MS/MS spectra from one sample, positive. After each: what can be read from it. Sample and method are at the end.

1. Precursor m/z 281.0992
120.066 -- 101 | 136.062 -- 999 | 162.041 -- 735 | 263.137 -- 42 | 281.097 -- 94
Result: [M+H]+ of C10H12N6O4; best candidate, uncertain: 3-hydroxy-2-(7H-purin-6-ylcarbamoylamino)butanoic acid, CC(O)C(NC(=O)Nc1ncnc2nc[nH]c12)C(=O)O. (p = 0.66). Eluted at 2.4 min.
Candidates for C10H12N6O4 [M+H]+, with the chance of each: 3-hydroxy-2-(7H-purin-6-ylcarbamoylamino)butanoic acid, CC(O)C(NC(=O)Nc1ncnc2nc[nH]c12)C(=O)O 0.66; none of these 0.34
Fragment ions: 120.066: C4H10NO3+; 136.062: C5H6N5+; 162.041: C6H4N5O+; 281.097: C10H13N6O4+ precursor

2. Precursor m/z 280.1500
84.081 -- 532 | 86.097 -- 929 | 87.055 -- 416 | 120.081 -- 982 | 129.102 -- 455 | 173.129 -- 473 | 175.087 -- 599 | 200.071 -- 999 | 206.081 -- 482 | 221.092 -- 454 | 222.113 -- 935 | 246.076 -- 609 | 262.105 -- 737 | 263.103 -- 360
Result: Low-mass fragments fit 173.129 C8H17N2O2+, 129.102 C6H13N2O+, 87.055 C3H7N2O+, 86.097 C5H12N+, 84.081 C5H10N+. Possible markers: 86.097 (leucine or isoleucine immonium), 84.081 (lysine or pipecolate immonium). No formula scored well. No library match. Eluted at 2.4 min.

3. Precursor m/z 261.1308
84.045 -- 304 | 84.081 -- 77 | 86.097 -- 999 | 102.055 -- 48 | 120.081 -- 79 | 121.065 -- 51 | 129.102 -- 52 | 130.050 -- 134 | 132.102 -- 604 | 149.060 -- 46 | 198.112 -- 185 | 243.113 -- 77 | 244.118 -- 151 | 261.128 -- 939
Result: Low-mass fragments fit 132.102 C6H14NO2+, 129.102 C6H13N2O+, 121.065 C8H9O+, 120.081 C8H10N+, 86.097 C5H12N+, 84.081 C5H10N+, 84.045 C4H6NO+. Possible markers: 86.097 (leucine or isoleucine immonium), 84.045 (glutamate or glutamine fragment). Formula candidates: C8H17N6O4+, score 0.24. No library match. Eluted at 2.5 min.

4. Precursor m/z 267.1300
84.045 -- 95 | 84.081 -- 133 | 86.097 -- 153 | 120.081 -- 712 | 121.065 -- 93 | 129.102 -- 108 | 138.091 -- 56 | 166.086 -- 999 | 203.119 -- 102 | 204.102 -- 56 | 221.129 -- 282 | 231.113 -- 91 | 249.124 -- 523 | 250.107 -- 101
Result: Low-mass fragments fit 138.091 C8H12NO+, 129.102 C6H13N2O+, 86.097 C5H12N+, 84.081 C5H10N+, 84.045 C4H6NO+. Possible markers: 86.097 (leucine or isoleucine immonium). No formula scored well. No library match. Eluted at 2.5 min.

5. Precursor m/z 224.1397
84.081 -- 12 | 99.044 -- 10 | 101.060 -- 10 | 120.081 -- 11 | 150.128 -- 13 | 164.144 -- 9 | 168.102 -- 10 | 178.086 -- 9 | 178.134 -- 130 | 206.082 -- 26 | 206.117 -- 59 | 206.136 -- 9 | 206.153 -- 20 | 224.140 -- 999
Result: Losses from the precursor: CH2O2 to 178.134. Low-mass fragments fit 150.128 C10H16N+, 120.081 C8H10N+, 101.060 C5H9O2+, 99.044 C5H7O2+, 84.081 C5H10N+. No formula scored well. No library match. Eluted at 2.5 min.

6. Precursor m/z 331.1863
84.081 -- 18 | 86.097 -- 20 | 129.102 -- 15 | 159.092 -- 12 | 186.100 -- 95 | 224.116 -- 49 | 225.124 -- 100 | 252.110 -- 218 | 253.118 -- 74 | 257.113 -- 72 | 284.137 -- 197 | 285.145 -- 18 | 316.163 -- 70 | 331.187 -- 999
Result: Ion C15H27N2O6+, likely [M+H]+ of C15H26N2O6; structure open. Likely class: Carboxylic acids and derivatives. (p = 0.80). Eluted at 2.5 min.
Candidates for C15H26N2O6 [M+H]+, with the chance of each: CN=C1CC(O)(CO)CC(NC(C(=O)OC)C(C)OC)=C1OC (in silico) 0.11; none of these 0.89
Fragment ions: 84.081: C5H10N+; 86.097: C5H12N+; 129.102: C6H13N2O+; 159.092: C10H11N2+; 224.116: C11H16N2O3+•; 225.124: C11H17N2O3+; 252.110: C12H16N2O4+•; 253.118: C12H17N2O4+ loss of C3H10O2; 257.113: C11H17N2O5+ loss of C4H10O; 284.137: C13H20N2O5+•; 285.145: C13H21N2O5+ loss of C2H6O; 316.163: C14H24N2O6+•; 331.187: C15H27N2O6+ precursor

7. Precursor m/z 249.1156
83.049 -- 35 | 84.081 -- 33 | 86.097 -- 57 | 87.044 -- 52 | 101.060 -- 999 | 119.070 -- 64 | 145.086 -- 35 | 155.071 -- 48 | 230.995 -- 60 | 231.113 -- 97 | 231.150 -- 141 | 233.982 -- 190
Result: Low-mass fragments fit 119.070 C5H11O3+, 101.060 C5H9O2+, 87.044 C4H7O2+. Formula candidates: C11H21O4S+, score 0.35. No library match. Eluted at 2.5 min.

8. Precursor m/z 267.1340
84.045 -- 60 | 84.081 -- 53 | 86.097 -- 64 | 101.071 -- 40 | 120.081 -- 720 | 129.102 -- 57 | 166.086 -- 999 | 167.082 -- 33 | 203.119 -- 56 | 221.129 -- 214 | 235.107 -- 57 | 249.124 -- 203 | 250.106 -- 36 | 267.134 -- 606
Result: [M+H]+ of C13H18N2O4; probably H-Thr-Phe-OH, CC(O)C(N)C(=O)NC(Cc1ccccc1)C(=O)O or a near isomer. (p = 0.84). Eluted at 2.6 min.
Candidates for C13H18N2O4 [M+H]+, with the chance of each: H-Thr-Phe-OH, CC(O)C(N)C(=O)NC(Cc1ccccc1)C(=O)O 0.84; none of these 0.16
Fragment ions: 84.045: C4H6NO+; 84.081: C5H10N+; 86.097: C5H12N+; 120.081: C8H10N+; 129.102: C6H13N2O+; 166.086: C9H12NO2+; 221.129: C12H17N2O2+ loss of CH2O2; 235.107: C12H15N2O3+ loss of CH4O; 249.124: C13H17N2O3+ loss of H2O; 267.134: C13H19N2O4+ precursor

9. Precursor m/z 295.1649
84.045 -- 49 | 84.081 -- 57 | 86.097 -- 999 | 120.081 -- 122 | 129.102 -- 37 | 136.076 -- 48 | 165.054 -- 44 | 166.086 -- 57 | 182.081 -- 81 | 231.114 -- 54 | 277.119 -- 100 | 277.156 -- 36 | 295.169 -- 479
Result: Tentatively H-Leu-Tyr-OH, CC(C)CC(N)C(=O)NC(Cc1ccc(O)cc1)C(=O)O or a related isomer (C15H22N2O4, [M+H]+). (p = 0.55). Eluted at 2.6 min.
Candidates for C15H22N2O4 [M+H]+, with the chance of each: H-Leu-Tyr-OH, CC(C)CC(N)C(=O)NC(Cc1ccc(O)cc1)C(=O)O 0.55; Ile-Tyr, CCC(C)C(N)C(=O)NC(Cc1ccc(O)cc1)C(=O)O 0.11; none of these 0.34
Fragment ions: 84.045: C4H6NO+; 84.081: C5H10N+; 86.097: C5H12N+; 120.081: C8H10N+; 136.076: C8H10NO+; 165.054: C9H9O3+; 166.086: C9H12NO2+; 182.081: C9H12NO3+

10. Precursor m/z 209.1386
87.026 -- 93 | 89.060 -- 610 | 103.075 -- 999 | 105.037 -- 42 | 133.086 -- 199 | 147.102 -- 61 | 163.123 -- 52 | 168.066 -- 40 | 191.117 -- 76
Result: [M+H]+ of C9H20O5, probably COCCOCCOCCOCCO. Likely class: Organooxygen compounds. (p = 0.82). Eluted at 2.7 min.
Candidates for C9H20O5 [M+H]+, with the chance of each: COCCOCCOCCOCCO 0.82; none of these 0.18
Fragment ions: 89.060: C4H9O2+; 103.075: C5H11O2+ (*CCOCCOC); 133.086: C6H13O3+ loss of C3H8O2; 147.102: C7H15O3+ (*CCOCCOCCOC)

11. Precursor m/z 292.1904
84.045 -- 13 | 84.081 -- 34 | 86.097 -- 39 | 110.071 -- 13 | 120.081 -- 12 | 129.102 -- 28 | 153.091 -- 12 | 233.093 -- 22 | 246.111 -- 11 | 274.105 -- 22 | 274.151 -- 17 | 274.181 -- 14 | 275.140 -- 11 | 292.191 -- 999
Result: Ion C17H26NO3+, likely [M+H]+ of C17H25NO3; structure open. This scan alone may not settle the call. (p = 0.76). Eluted at 2.7 min.
Fragment ions: 84.045: C4H6NO+; 84.081: C5H10N+; 86.097: C5H12N+; 120.081: C8H10N+; 153.091: C9H13O2+; 292.191: C17H26NO3+ precursor

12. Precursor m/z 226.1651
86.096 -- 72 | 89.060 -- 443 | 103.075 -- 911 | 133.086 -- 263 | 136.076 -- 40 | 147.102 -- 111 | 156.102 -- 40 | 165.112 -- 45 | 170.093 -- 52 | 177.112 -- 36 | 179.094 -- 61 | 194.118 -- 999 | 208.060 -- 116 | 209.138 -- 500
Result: Ion C9H24NO5+, likely [M+NH4]+ of C9H20O5; structure open. (p = 0.97). Eluted at 2.7 min.
Candidates for C9H20O5 [M+NH4]+, with the chance of each: COCCOCCOCCOCCO 0.41; none of these 0.59
Fragment ions: 89.060: C4H9O2+; 103.075: C5H11O2+; 133.086: C6H13O3+ loss of C3H11NO2; 147.102: C7H15O3+ loss of C2H9NO2; 165.112: C7H17O4+ loss of C2H7NO; 209.138: C9H21O5+ loss of NH3

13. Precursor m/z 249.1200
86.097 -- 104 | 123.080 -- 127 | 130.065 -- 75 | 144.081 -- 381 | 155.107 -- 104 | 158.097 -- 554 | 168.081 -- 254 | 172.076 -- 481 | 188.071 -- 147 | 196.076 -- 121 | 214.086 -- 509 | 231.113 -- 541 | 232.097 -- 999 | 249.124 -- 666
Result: Low-mass fragments fit 155.107 C9H15O2+, 123.080 C8H11O+, 86.097 C5H12N+. No formula scored well. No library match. Eluted at 2.7 min.

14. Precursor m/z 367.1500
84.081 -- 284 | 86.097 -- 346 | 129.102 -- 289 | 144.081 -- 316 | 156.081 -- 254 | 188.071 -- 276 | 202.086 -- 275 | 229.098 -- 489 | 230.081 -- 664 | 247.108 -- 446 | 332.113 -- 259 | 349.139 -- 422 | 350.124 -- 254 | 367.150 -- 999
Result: Losses from the precursor: NH3 to 350.124, H2O to 349.139, H2O + NH3 to 332.113. Low-mass fragments fit 156.081 C11H10N+, 144.081 C10H10N+, 129.102 C6H13N2O+, 86.097 C5H12N+, 84.081 C5H10N+. Possible markers: 84.081 (lysine or pipecolate immonium). No formula scored well. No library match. Eluted at 2.8 min.

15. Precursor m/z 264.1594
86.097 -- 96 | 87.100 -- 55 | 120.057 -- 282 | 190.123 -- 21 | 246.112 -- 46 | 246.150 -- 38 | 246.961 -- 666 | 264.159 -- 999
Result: Best ion formula, uncertain: C15H22NO3+. This scan alone may not settle the call. Eluted at 2.8 min.

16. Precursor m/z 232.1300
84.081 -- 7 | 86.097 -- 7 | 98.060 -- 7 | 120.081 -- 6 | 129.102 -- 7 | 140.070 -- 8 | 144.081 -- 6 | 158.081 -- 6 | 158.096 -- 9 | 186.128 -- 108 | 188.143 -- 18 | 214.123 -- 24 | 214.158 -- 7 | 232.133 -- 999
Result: Low-mass fragments fit 158.096 C11H12N+, 158.081 C7H12NO3+, 140.070 C7H10NO2+, 129.102 C6H13N2O+, 120.081 C8H10N+, 98.060 C5H8NO+, 86.097 C5H12N+, 84.081 C5H10N+. No formula scored well. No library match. Eluted at 2.8 min.

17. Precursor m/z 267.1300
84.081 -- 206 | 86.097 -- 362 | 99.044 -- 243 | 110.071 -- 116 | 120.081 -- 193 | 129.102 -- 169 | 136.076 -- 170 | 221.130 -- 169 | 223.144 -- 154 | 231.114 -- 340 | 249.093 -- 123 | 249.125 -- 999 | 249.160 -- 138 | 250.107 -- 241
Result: Low-mass fragments fit 129.102 C6H13N2O+, 99.044 C5H7O2+, 86.097 C5H12N+, 84.081 C5H10N+. Possible markers: 86.097 (leucine or isoleucine immonium), 84.081 (lysine or pipecolate immonium). No formula scored well. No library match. Eluted at 2.8 min.

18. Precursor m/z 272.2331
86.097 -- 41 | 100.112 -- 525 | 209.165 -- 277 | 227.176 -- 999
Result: Losses from the precursor: C2H7N to 227.176. Formula candidates: C14H30N3O2+, score 0.87. The first would be C14H29N3O2 as [M+H]+. If C14H30N3O2+: assigned ions: 227.176 C12H23N2O2+, 209.165 C12H21N2O+, 100.112 C6H14N+, 86.097 C5H12N+. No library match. Eluted at 2.9 min.

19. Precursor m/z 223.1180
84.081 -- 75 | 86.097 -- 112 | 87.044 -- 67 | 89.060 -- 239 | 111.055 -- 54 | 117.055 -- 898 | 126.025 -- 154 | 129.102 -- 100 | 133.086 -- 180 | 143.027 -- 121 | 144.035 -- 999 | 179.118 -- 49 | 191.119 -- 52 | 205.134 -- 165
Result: Low-mass fragments fit 133.086 C6H13O3+, 129.102 C6H13N2O+, 117.055 C5H9O3+, 111.055 C5H7N2O+, 89.060 C4H9O2+, 87.044 C4H7O2+, 86.097 C5H12N+, 84.081 C5H10N+. Possible markers: 133.086 (polyethylene glycol unit), 89.060 (polyethylene glycol unit). No formula scored well. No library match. Eluted at 2.9 min.

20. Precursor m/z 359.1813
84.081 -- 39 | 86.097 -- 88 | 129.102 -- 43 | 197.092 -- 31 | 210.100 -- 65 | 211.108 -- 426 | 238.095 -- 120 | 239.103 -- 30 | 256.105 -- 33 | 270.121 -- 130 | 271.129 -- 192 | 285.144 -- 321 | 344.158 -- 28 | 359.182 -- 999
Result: Ion C16H27N2O7+, likely [M+H]+ of C16H26N2O7; structure open. (p = 0.76). Eluted at 2.9 min.
Fragment ions: 84.081: C5H10N+; 86.097: C5H12N+; 129.102: C6H13N2O+; 197.092: C9H13N2O3+; 210.100: C10H14N2O3+•; 211.108: C10H15N2O3+; 238.095: C11H14N2O4+•; 239.103: C11H15N2O4+; 270.121: C12H18N2O5+•; 271.129: C12H19N2O5+ loss of C4H8O2; 285.144: C13H21N2O5+ loss of C3H6O2; 359.182: C16H27N2O7+ precursor

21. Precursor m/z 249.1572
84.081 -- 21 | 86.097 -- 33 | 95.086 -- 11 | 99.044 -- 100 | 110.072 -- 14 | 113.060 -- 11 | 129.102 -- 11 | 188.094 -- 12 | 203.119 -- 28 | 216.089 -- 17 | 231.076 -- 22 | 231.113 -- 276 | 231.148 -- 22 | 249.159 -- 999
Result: Low-mass fragments fit 99.044 C5H7O2+, 86.097 C5H12N+, 84.081 C5H10N+. No formula scored well. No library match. Eluted at 2.9 min.

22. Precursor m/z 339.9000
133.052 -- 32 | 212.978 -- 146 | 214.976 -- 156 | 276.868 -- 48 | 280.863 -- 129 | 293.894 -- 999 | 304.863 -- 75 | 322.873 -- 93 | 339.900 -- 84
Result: Likely inorganic or metal-containing ion. (p = 0.80). Eluted at 2.9 min.

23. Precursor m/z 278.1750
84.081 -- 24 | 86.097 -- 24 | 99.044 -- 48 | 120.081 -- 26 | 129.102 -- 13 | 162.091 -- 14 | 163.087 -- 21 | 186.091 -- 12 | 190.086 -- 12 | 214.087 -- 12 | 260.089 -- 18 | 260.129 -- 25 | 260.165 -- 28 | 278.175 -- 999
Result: Ion C16H24NO3+, likely [M+H]+ of C16H23NO3; structure open. (p = 0.72). Eluted at 3.0 min.
Fragment ions: 84.081: C5H10N+; 86.097: C5H12N+; 99.044: C5H7O2+; 120.081: C8H10N+; 162.091: C10H12NO+; 190.086: C11H12NO2+ loss of C5H12O; 260.165: C16H22NO2+ loss of H2O; 278.175: C16H24NO3+ precursor

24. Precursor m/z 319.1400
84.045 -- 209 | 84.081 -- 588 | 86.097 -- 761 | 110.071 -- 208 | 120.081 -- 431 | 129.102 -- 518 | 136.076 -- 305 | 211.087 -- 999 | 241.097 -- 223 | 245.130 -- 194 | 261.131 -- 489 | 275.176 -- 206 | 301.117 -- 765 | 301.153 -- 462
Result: Low-mass fragments fit 136.076 C8H10NO+, 129.102 C6H13N2O+, 120.081 C8H10N+, 110.071 C5H8N3+, 86.097 C5H12N+, 84.081 C5H10N+, 84.045 C4H6NO+. Possible markers: 136.076 (tyrosine immonium), 120.081 (phenylalanine immonium), 110.071 (histidine immonium). No formula scored well. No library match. Eluted at 3.0 min.

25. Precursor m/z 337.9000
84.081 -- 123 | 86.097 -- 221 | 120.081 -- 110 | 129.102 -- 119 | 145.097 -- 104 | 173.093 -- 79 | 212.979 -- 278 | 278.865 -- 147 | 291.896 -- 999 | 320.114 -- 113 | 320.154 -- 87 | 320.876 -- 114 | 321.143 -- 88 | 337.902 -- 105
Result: Tentatively 3,5-Dibromo-L-tyrosine, NC(Cc1cc(Br)c(O)c(Br)c1)C(=O)O or a related isomer (C9H9Br2NO3, [M+H]+). (p = 0.54). Eluted at 3.0 min.
Fragment ions: 84.081: C5H10N+; 120.081: C8H10N+; 212.979: C8H8BrNO+•; 278.865: C7H5Br2O2+ loss of C2H5NO; 291.896: C8H8Br2NO+ loss of CH2O2; 320.876: C9H7Br2O3+ loss of NH3; 337.902: C9H10Br2NO3+ precursor

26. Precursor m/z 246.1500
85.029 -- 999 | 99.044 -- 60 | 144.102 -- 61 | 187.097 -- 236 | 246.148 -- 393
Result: Best ion formula, uncertain: C15H20NO2+. (p = 0.88). Eluted at 3.0 min.
Fragment ions: 85.029: C4H5O2+; 99.044: C5H7O2+; 144.102: C7H14NO2+; 246.148: C15H20NO2+ precursor

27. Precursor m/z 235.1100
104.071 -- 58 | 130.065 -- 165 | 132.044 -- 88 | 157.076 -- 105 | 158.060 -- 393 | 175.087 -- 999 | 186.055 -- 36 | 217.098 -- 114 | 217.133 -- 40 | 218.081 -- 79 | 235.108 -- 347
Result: Ion C12H15N2O3+, likely [M+H]+ of C12H14N2O3; structure open. (p = 0.87). Eluted at 3.0 min.
Fragment ions: 104.071: C4H10NO2+; 130.065: C9H8N+; 132.044: C8H6NO+; 157.076: C10H9N2+ loss of C2H6O3; 158.060: C10H8NO+ loss of C2H7NO2; 175.087: C10H11N2O+ loss of C2H4O2; 217.098: C12H13N2O2+ loss of H2O; 218.081: C12H12NO3+ loss of NH3; 235.108: C12H15N2O3+ precursor

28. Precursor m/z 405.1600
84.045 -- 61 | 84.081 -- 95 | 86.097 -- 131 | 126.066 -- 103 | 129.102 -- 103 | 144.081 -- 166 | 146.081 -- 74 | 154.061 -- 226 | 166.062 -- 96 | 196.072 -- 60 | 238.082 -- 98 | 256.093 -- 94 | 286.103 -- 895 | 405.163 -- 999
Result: Low-mass fragments fit 154.061 C6H8N3O2+, 146.081 C6H12NO3+, 144.081 C10H10N+, 129.102 C6H13N2O+, 126.066 C5H8N3O+, 86.097 C5H12N+, 84.081 C5H10N+, 84.045 C4H6NO+. No formula scored well. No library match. Eluted at 3.0 min.

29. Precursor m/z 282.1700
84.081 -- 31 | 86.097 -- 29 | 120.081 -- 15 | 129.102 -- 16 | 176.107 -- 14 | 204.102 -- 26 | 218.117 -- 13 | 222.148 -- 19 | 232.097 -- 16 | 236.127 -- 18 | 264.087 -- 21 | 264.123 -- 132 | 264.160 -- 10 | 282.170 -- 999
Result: Ion C15H24NO4+, likely [M+H]+ of C15H23NO4; structure open. Eluted at 3.0 min.

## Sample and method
Source given for the study: environmental samples
Acquired on: Q Exactive
Material: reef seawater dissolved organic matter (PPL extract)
Extract: solid-phase extraction (PPL)
Setting: coral reef, Moorea
Data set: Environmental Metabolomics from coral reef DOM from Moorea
